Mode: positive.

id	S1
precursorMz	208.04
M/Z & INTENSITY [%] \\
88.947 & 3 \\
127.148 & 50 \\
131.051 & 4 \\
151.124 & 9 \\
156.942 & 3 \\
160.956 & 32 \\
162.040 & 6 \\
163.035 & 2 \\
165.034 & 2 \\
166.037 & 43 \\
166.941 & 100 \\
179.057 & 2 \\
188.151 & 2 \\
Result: Reads as inorganic or metal-containing ion. This scan alone may not settle the call. Estimated probability 0.73. Elutes at 989 s.

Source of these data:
Sample origin: Thalassiosira pseudonana
MS platform: Thermo Scientific LTQ FT Ultra
Extract: 90:10 water:acetonitrile
Method: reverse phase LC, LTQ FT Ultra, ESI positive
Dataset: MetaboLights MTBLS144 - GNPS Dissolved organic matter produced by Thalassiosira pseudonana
